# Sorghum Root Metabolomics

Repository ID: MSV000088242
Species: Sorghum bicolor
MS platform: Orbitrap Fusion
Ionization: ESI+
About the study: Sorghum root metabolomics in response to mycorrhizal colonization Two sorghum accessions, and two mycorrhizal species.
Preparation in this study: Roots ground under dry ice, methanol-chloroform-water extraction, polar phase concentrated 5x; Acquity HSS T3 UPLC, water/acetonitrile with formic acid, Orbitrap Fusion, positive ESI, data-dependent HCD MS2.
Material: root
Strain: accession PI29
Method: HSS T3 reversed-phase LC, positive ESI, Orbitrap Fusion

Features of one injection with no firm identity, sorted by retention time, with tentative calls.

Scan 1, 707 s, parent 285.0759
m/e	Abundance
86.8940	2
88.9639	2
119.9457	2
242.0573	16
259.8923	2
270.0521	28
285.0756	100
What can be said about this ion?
Likely formula C16H12O5 ([M+H]+, ion C16H13O5+).
Candidates, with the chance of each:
  17% 2-(3-hydroxy-4-methoxyphenyl)chromenylium-5,7-diol, COc1ccc(-c2ccc3c(O)cc(O)cc3[o+]2)cc1O as [M]+
  6% Obtusifolin, COc1c(O)c(C)cc2c1C(=O)c1c(O)cccc1C2=O as [M+H]+
  77% none of these
Annotated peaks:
  285.0756 precursor
  270.0521 C15H10O5+•
  242.0573 C14H10O4+•

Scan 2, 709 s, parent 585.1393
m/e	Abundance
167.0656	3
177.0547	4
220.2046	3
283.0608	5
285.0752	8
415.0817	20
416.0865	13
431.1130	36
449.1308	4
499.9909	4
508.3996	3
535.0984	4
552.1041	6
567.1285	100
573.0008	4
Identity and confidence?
Likely formula C32H24O11 ([M+H]+, ion C32H25O11+).
Annotated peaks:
  567.1285 C32H23O10+ (loss of H2O)
  285.0752 C16H13O5+
  177.0547 C10H9O3+

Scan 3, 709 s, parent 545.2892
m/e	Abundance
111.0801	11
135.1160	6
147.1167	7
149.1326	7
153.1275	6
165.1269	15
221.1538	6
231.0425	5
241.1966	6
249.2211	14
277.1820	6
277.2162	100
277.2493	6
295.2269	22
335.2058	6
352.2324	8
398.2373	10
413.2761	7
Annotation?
Small ions: 165.1269 C11H17O+, 147.1167 C11H15+, 135.1160 C10H15+, 111.0801 C7H11O+. Formula: undetermined. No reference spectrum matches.

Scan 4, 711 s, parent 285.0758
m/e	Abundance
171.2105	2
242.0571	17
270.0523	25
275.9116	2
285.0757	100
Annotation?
Likely formula C16H12O5 ([M+H]+, ion C16H13O5+).
Candidates, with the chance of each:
  34% Acacetin, COc1ccc(-c2cc(=O)c3c(O)cc(O)cc3o2)cc1 as [M+H]+
  8% 2-(3-hydroxy-4-methoxyphenyl)chromenylium-5,7-diol, COc1ccc(-c2ccc3c(O)cc(O)cc3[o+]2)cc1O as [M]+
  58% none of these
Annotated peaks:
  285.0757 precursor
  270.0523 C15H10O5+•
  242.0571 C14H10O4+•

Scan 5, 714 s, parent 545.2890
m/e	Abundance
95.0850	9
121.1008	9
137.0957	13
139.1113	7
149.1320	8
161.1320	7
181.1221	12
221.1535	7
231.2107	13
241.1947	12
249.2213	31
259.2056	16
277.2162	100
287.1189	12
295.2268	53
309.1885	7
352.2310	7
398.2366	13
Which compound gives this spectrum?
Tentative composition C26H45N2O8S+.
Annotated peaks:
  398.2366 C24H34N2OS+•
  352.2310 C16H34NO7+ (loss of C10H11NOS)
  295.2268 C18H31O3+
  277.2162 C18H29O2+
  259.2056 C18H27O+
  249.2213 C17H29O+
  241.1947 C18H25+
  231.2107 C17H27+
  221.1535 C14H21O2+
  181.1221 C11H17O2+
  161.1320 C12H17+
  149.1320 C11H17+
  139.1113 C9H15O+
  137.0957 C9H13O+
  121.1008 C9H13+
  95.0850 C7H11+

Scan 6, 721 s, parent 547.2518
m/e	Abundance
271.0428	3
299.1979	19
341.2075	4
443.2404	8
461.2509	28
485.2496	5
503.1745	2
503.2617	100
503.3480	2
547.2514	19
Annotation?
Likely formula C27H40O10 ([M+Na]+, ion C27H40NaO10+).

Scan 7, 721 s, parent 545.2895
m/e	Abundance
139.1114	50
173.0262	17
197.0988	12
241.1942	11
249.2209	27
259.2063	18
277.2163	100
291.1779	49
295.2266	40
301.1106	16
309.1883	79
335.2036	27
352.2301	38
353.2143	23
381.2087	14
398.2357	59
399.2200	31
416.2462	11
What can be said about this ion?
Losses from the precursor: C5H7NO3 to 416.2462. Small ions: 139.1114 C9H15O+. Formula: undetermined. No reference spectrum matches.

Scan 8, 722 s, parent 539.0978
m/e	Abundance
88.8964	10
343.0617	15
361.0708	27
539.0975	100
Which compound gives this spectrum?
Tentative composition C30H19O10+.
